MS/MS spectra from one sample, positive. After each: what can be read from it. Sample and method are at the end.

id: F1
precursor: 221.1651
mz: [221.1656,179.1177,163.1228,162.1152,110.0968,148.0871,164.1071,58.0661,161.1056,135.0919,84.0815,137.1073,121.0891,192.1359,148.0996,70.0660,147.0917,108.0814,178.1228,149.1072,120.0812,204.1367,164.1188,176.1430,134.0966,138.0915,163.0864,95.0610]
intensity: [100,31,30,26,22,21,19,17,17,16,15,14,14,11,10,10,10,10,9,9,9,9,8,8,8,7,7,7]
ann: ["C13H21N2O+ (precursor)",null,null,"C10H14N2+•","C7H12N+",null,"C10H14NO+","C3H8N+",null,null,"C5H10N+","C8H13N2+","C8H11N+•",null,"C9H12N2+•","C4H8N+","C9H11N2+","C7H10N+","C11H16NO+","C9H13N2+",null,null,null,null,null,"C8H12NO+",null,"C5H7N2+"]
Interpretation: The ion is C13H21N2O+. This ion alone may not settle the call. Confidence 0.93. Retention 0.6 min. Energy setting: 40.

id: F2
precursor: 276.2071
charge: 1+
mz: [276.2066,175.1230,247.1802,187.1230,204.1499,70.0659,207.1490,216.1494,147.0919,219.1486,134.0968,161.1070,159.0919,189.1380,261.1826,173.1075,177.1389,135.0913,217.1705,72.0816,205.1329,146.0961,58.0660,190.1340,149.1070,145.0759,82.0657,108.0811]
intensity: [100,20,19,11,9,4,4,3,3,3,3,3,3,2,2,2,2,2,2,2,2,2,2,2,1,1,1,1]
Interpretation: Low-mass fragments fit 147.0919 C9H11N2+, 108.0811 C7H10N+, 82.0657 C5H8N+, 72.0816 C4H10N+, 70.0659 C4H8N+, 58.0660 C3H8N+. No formula scored well. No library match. Retention 0.6 min. Energy setting: 40.

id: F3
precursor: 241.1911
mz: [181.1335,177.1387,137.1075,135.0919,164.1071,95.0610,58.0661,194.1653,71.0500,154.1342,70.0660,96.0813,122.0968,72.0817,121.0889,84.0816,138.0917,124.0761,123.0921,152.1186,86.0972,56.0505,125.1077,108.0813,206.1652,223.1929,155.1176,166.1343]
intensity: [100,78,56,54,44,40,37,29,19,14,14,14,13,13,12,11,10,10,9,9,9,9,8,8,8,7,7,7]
ann: [null,"C11H17N2+","C8H13N2+",null,"C10H14NO+","C5H7N2+","C3H8N+",null,"C4H7O+",null,"C4H8N+","C6H10N+",null,"C4H10N+","C8H11N+•","C5H10N+","C8H12NO+","C7H10NO+","C7H11N2+",null,"C5H12N+","C3H6N+","C7H13N2+","C7H10N+",null,null,null,null]
Interpretation: Best ion formula, uncertain: C13H25N2O2+. This ion alone may not settle the call. Confidence 0.86. The spectrum may be mixed. Retention 0.6 min. Energy setting: 40.

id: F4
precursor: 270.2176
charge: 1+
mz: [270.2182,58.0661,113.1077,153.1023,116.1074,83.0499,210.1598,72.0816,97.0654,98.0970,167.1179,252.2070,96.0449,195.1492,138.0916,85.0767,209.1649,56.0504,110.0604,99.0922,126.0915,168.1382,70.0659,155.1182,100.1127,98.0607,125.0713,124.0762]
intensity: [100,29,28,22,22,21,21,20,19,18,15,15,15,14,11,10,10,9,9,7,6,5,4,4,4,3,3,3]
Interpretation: Precursor loses H2O to 252.2070. Low-mass fragments fit 125.0713 C6H9N2O+, 124.0762 C7H10NO+, 116.1074 C6H14NO+, 113.1077 C6H13N2+, 110.0604 C6H8NO+, 100.1127 C6H14N+, 99.0922 C5H11N2+, 98.0970 C6H12N+, 98.0607 C5H8NO+, 97.0654 C6H9O+, 96.0449 C5H6NO+, 85.0767 C4H9N2+, 83.0499 C5H7O+, 72.0816 C4H10N+, 70.0659 C4H8N+, 58.0661 C3H8N+, 56.0504 C3H6N+. No formula scored well. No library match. Retention 0.6 min. Energy setting: 40.

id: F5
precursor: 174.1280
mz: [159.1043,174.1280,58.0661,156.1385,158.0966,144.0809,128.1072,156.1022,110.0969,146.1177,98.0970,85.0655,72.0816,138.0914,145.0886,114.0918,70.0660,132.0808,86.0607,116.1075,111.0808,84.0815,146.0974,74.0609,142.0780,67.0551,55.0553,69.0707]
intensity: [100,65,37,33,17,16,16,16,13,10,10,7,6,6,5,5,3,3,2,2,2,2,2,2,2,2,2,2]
ann: ["C11H13N+•","C12H16N+ (precursor)","C3H8N+",null,"C11H12N+","C10H10N+",null,null,"C7H12N+",null,"C6H12N+",null,"C4H10N+",null,null,null,null,null,null,null,null,null,null,null,null,null,null,null]
Interpretation: Ion C12H16N+, likely [M+H]+ of C12H15N; structure open. Confidence 0.75. Retention 0.7 min. Energy setting: 40.
Candidates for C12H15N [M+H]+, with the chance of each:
- 2,3,3,5-tetramethylindole, CC1=Nc2ccc(C)cc2C1(C)C 0.10
- none of these 0.90

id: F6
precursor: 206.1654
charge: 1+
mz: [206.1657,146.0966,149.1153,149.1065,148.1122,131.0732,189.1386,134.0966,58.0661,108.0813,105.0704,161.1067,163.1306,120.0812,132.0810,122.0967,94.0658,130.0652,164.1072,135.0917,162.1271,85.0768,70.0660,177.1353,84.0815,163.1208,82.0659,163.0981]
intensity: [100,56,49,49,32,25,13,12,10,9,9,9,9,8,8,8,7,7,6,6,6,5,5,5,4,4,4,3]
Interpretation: Low-mass fragments fit 132.0810 C9H10N+, 108.0813 C7H10N+, 105.0704 C8H9+, 94.0658 C6H8N+, 85.0768 C4H9N2+, 84.0815 C5H10N+, 82.0659 C5H8N+, 70.0660 C4H8N+, 58.0661 C3H8N+. No formula scored well. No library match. The spectrum may be mixed. Retention 0.7 min. Energy setting: 40.

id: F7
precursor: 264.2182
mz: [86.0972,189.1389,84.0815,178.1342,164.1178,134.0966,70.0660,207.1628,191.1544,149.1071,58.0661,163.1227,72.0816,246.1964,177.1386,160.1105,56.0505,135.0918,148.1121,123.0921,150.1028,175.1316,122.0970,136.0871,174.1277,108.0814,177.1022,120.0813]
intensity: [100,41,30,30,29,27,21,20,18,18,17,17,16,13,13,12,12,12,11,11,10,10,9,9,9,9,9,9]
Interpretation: Low-mass fragments fit 150.1028 C8H12N3+, 136.0871 C7H10N3+, 123.0921 C7H11N2+, 86.0972 C5H12N+, 72.0816 C4H10N+, 58.0661 C3H8N+. No formula scored well. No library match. The spectrum may be mixed. Retention 0.7 min. Energy setting: 40.

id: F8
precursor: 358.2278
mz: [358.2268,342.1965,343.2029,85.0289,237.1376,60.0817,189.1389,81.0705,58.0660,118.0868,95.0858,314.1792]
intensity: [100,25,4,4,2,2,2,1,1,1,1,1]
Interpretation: Low-mass fragments fit 85.0289 C4H5O2+, 81.0705 C6H9+, 60.0817 C3H10N+. No formula scored well. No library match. Retention 0.7 min. Energy setting: 40.

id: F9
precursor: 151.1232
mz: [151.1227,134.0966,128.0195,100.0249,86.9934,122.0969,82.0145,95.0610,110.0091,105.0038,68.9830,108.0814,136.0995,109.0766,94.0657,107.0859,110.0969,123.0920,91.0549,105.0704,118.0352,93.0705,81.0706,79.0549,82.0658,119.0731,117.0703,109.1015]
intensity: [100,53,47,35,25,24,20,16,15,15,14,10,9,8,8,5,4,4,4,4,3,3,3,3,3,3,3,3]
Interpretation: Ion C9H15N2+, likely [M+H]+ of C9H14N2; structure open. Retention 0.7 min. Energy setting: 40.

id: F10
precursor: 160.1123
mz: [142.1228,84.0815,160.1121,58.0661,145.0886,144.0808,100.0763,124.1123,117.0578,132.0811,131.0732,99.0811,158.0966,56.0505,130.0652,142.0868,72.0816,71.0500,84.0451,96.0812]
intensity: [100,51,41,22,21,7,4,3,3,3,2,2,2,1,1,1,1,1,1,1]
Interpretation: Ion C11H14N+, likely [M+H]+ of C11H13N; structure open. The spectrum may be mixed. Retention 0.7 min. Energy setting: 40.

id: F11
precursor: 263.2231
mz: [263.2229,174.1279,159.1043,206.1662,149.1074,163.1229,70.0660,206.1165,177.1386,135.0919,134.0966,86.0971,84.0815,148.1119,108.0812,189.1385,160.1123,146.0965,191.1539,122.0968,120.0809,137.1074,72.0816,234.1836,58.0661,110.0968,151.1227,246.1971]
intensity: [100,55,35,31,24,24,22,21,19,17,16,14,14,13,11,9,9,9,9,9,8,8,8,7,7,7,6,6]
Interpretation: Low-mass fragments fit 110.0968 C7H12N+, 108.0812 C7H10N+, 86.0971 C5H12N+, 84.0815 C5H10N+, 72.0816 C4H10N+, 70.0660 C4H8N+, 58.0661 C3H8N+. No formula scored well. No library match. The spectrum may be mixed. Retention 0.7 min. Energy setting: 40.

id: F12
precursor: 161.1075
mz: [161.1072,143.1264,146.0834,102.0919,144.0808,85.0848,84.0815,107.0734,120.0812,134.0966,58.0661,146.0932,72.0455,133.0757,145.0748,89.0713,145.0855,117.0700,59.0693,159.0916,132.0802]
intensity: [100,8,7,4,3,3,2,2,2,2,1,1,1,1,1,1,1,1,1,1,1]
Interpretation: Best ion formula, uncertain: C10H13N2+. The call may need more than this one scan. Retention 0.7 min. Energy setting: 40.

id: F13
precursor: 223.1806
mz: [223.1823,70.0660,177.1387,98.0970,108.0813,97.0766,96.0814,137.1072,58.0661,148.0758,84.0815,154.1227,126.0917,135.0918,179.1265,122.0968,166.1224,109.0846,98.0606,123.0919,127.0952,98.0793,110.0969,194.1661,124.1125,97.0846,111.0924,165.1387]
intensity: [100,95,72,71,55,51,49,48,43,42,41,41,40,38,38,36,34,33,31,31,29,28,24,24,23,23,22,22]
ann: ["C13H23N2O+ (precursor)","C4H8N+","C11H17N2+","C6H12N+","C7H10N+","C5H9N2+","C6H10N+","C8H13N2+","C3H8N+",null,"C5H10N+","C9H16NO+","C7H12NO+",null,null,null,null,null,"C5H8NO+","C7H11N2+",null,null,"C7H12N+",null,"C8H14N+",null,"C6H11N2+","C10H17N2+"]
Interpretation: Best ion formula, uncertain: C13H23N2O+. This ion alone may not settle the call. Confidence 0.90. The spectrum may be mixed. Retention 0.7 min. Energy setting: 40.

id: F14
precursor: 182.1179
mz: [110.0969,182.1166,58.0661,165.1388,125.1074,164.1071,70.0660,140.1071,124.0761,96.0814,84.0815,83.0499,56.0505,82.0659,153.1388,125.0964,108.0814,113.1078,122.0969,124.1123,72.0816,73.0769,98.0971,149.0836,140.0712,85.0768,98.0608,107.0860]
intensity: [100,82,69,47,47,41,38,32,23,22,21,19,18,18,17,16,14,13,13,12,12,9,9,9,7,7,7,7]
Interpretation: Precursor loses H2O to 164.1071, C2H2O to 140.1071. Low-mass fragments fit 140.0712 C7H10NO2+, 125.1074 C7H13N2+, 124.1123 C8H14N+, 124.0761 C7H10NO+, 113.1078 C6H13N2+, 110.0969 C7H12N+, 108.0814 C7H10N+, 107.0860 C8H11+, 98.0971 C6H12N+, 98.0608 C5H8NO+, 96.0814 C6H10N+, 84.0815 C5H10N+, 83.0499 C5H7O+, 82.0659 C5H8N+, 73.0769 C3H9N2+, 72.0816 C4H10N+, 70.0660 C4H8N+, 58.0661 C3H8N+. No formula scored well. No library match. The spectrum may be mixed. Retention 0.7 min. Energy setting: 40.

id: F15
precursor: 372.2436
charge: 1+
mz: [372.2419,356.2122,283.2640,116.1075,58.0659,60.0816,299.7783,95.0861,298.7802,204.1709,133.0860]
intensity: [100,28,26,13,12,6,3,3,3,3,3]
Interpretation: Low-mass fragments fit 116.1075 C6H14NO+, 95.0861 C7H11+, 60.0816 C3H10N+, 58.0659 C3H8N+. No formula scored well. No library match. Retention 0.7 min. Energy setting: 40.

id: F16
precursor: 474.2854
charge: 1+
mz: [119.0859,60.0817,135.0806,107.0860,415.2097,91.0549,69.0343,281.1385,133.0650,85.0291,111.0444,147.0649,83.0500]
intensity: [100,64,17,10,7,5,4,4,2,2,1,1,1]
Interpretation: Low-mass fragments fit 119.0859 C9H11+, 107.0860 C8H11+, 60.0817 C3H10N+. No formula scored well. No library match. Retention 0.7 min. Energy setting: 40.

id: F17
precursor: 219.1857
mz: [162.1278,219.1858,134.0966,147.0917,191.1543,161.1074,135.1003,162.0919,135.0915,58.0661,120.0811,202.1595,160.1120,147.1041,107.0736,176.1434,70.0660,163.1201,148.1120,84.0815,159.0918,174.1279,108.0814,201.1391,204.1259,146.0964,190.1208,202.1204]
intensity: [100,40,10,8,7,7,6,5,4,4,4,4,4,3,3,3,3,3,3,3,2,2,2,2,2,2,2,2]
ann: ["C11H16N+","C14H23N2+ (precursor)",null,"C9H11N2+",null,"C10H13N2+",null,null,null,null,null,null,null,null,null,null,null,null,null,null,null,null,null,null,null,null,null,null]
Interpretation: Best ion formula, uncertain: C14H23N2+. The call may need more than this one scan. Confidence 0.81. The spectrum may be mixed. Retention 0.7 min. Energy setting: 40.

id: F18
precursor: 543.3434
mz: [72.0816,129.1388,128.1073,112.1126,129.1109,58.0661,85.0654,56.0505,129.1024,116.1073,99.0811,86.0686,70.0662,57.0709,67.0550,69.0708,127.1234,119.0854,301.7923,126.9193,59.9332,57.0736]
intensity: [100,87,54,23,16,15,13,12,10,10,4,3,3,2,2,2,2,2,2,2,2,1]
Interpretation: Ranked ion formulas (unconfirmed): C31H47N2O6+ 0.69. If C31H47N2O6+: assigned ions: 129.1388 C7H17N2+, 129.1024 C6H13N2O+, 128.1073 C7H14NO+, 116.1073 C6H14NO+, 112.1126 C7H14N+, 85.0654 C5H9O+, 72.0816 C4H10N+, 58.0661 C3H8N+, 56.0505 C3H6N+. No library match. Retention 0.7 min. Energy setting: 40.

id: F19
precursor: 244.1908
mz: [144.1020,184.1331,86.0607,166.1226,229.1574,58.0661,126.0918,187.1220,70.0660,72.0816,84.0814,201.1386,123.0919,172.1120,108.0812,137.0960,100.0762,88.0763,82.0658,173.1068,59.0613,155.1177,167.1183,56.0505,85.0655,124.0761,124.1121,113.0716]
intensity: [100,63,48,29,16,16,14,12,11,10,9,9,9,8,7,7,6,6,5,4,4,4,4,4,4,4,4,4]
ann: ["C7H14NO2+",null,"C4H8NO+","C10H16NO+",null,"C3H8N+","C7H12NO+",null,"C4H8N+","C4H10N+","C5H10N+",null,null,null,"C7H10N+",null,"C5H10NO+","C4H10NO+","C5H8N+",null,null,null,null,null,null,null,null,null]
Interpretation: Best ion formula, uncertain: C13H26NO3+. Confidence 0.76. The spectrum may be mixed. Retention 0.7 min. Energy setting: 40.

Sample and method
Source: Mus musculus
Instrument: Thermo Q Exactive Plus Orbitrap
Method: positive ion mode, reversed phase C18
Time: 8 weeks post-surgery
Genotype: Fgf21 floxed control (wild type)
Material: heart
Treatment: transverse aortic constriction
Run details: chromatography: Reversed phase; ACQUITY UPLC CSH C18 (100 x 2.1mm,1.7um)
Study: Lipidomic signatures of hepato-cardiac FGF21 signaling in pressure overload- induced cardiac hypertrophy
